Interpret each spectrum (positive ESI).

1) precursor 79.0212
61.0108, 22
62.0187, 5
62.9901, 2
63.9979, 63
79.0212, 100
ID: Best structure, with high confidence: Dimethyl sulfoxide, C[S+](C)[O-] (C2H6OS, [M+H]+). Retention time: 734 s.
Annotated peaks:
61.0108 C2H5S+
79.0212 C2H7OS+ precursor
Possible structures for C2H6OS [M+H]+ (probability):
Dimethyl sulfoxide, C[S+](C)[O-]: 90%
other: 10%

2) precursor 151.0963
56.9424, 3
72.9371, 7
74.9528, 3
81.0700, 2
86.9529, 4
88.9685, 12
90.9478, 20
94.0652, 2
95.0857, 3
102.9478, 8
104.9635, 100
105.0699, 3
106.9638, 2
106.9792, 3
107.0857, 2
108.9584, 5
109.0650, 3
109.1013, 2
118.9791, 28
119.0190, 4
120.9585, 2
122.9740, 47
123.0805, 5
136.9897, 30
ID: Ion C6H15O4+, likely [M+H]+ of C6H14O4; structure open. Some main peaks are unassigned, so the spectrum may be mixed. Retention time: 734 s.

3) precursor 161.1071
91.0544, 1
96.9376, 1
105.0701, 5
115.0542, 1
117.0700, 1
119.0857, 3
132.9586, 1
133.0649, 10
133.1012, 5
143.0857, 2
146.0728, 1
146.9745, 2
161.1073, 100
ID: The ion is C10H13N2+. Retention time: 735 s.

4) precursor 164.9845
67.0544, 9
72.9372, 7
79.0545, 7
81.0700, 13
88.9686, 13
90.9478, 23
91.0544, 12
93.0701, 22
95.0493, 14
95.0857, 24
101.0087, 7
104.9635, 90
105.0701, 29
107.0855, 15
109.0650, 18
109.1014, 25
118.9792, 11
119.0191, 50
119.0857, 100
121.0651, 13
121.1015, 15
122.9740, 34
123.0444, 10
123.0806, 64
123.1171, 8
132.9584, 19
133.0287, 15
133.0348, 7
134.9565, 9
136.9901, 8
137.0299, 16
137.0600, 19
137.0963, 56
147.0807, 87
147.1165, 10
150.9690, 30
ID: Probably not a sample metabolite as such: iron adduct ion, FeC3H9O4+. A better scan would help confirm this. Retention time: 743 s.

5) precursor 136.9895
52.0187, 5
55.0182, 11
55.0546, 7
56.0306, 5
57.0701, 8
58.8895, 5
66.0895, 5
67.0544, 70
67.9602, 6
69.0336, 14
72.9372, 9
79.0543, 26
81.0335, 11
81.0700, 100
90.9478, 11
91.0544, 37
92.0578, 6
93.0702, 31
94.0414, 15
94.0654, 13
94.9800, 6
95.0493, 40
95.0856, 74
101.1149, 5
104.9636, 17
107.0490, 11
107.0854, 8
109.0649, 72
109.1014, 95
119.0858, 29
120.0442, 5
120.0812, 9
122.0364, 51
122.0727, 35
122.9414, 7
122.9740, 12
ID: Probably not a sample metabolite as such: iron adduct ion, FeC2H9O3+. A better scan would help confirm this. Retention time: 734 s.

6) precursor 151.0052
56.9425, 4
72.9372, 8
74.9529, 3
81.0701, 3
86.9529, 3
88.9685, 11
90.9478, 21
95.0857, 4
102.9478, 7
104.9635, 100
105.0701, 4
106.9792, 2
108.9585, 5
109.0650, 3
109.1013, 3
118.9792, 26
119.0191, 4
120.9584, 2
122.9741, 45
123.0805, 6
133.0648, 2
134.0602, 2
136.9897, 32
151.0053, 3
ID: Likely inorganic or metal-containing ion. Retention time: 742 s.

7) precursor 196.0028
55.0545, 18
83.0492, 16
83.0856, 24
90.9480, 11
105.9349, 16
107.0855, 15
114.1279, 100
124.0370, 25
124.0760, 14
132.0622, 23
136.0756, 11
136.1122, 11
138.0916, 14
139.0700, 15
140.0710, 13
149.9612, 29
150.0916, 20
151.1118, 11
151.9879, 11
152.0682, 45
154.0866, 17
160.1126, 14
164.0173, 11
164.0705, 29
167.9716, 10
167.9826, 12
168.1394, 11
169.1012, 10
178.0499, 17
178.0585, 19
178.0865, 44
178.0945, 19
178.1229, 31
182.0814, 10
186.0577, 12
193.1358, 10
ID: Probably not a sample metabolite as such: iron adduct ion, FeC4H12O5+. A better scan would help confirm this. Retention time: 735 s.

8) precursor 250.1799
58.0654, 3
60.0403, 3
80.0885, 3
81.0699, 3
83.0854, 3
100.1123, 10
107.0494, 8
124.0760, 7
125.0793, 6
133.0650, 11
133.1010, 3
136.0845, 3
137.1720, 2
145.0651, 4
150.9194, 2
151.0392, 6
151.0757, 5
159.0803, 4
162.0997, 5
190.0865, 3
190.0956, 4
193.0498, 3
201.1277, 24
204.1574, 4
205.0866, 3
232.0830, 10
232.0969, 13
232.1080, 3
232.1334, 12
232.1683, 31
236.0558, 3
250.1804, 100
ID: The ion is C15H24NO2+. Retention time: 735 s.

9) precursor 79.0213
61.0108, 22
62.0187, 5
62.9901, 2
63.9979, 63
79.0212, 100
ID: Best structure, with high confidence: Dimethyl sulfoxide, C[S+](C)[O-] (C2H6OS, [M+H]+). Retention time: 744 s.
Annotated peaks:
61.0108 C2H5S+
79.0212 C2H7OS+ precursor
Possible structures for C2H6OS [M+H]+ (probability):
Dimethyl sulfoxide, C[S+](C)[O-]: 90%
other: 10%

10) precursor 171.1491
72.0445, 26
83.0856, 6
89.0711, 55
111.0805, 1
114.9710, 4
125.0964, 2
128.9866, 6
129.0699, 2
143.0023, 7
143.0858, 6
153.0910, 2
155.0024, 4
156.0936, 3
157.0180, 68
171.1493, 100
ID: Best ion formula, uncertain: C9H19N2O+. Retention time: 742 s.
Annotated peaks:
72.0445 C3H6NO+
83.0856 C6H11+
89.0711 C3H9N2O+
171.1493 C9H19N2O+ precursor

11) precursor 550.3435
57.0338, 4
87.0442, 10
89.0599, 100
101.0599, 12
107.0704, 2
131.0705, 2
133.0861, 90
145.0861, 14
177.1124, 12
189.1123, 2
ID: Tentatively OCCOCCOCCOCC(COCCOCCO)(COCCOCCO)COCCOCCO or a related isomer (C23H48O13, [M+NH4]+). Retention time: 736 s.
Annotated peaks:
87.0442 C4H7O2+
89.0599 C4H9O2+
101.0599 C5H9O2+
133.0861 C6H13O3+
145.0861 C7H13O3+
177.1124 C8H17O4+

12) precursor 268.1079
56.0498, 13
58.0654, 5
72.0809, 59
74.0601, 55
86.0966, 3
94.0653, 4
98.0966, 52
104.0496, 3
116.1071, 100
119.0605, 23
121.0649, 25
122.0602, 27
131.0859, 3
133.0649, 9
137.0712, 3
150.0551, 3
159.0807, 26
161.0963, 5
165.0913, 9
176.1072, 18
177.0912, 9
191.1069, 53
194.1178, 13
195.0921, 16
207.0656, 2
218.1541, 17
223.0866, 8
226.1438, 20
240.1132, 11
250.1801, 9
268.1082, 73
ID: Mass differences fit CO to 240.1132. Tentative formulas, best first: C15H14N3O2+ (77% of fragment height). The first would be C15H13N3O2 as [M+H]+. Assuming C15H14N3O2+: peaks explained: 240.1132 C14H14N3O+, 223.0866 C14H11N2O+, 195.0921 C13H11N2+, 159.0807 C11H11O+, 133.0649 C9H9O+, 122.0602 C7H8NO+, 121.0649 C8H9O+, 119.0605 C7H7N2+, 94.0653 C6H8N+, 74.0601 C3H8NO+, 58.0654 C3H8N+, 56.0498 C3H6N+. Retention time: 743 s.

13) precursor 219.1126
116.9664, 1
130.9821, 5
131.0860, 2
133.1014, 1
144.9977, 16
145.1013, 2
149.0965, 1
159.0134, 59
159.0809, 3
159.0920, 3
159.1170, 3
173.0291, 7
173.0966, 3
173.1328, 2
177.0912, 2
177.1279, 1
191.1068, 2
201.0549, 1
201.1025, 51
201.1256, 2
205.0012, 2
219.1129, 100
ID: Ion C12H15N2O2+, likely [M+H]+ of C12H14N2O2; structure open. Retention time: 736 s.

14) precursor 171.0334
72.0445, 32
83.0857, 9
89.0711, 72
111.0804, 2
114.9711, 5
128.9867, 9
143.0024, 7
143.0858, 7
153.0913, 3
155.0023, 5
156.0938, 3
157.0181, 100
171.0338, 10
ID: Probably not a sample metabolite as such: calcium adduct ion, CaC7H10NNa+. Retention time: 735 s.

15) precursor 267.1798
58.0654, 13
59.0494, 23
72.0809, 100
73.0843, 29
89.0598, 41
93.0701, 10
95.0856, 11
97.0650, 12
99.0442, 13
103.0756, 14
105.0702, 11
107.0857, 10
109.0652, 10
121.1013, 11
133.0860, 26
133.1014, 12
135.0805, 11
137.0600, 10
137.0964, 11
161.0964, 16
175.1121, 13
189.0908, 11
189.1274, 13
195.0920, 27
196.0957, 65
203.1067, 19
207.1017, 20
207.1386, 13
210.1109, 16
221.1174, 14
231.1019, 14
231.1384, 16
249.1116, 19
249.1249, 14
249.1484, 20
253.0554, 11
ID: The ion is C12H27O6+. A better scan would help confirm this. Retention time: 734 s.

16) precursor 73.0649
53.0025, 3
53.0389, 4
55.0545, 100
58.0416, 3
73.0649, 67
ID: Ion C4H9O+, likely [M+H]+ of C4H8O; structure open. Likely class: Organooxygen compounds. Retention time: 739 s.
Annotated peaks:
55.0545 C4H7+
73.0649 C4H9O+ precursor
Possible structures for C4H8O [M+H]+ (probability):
Butanone, CCC(C)=O: 47%
2-methylpropanal, CC(C)C=O: 11%
other: 42%

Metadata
Acquired on: Q Exactive HF
Preparation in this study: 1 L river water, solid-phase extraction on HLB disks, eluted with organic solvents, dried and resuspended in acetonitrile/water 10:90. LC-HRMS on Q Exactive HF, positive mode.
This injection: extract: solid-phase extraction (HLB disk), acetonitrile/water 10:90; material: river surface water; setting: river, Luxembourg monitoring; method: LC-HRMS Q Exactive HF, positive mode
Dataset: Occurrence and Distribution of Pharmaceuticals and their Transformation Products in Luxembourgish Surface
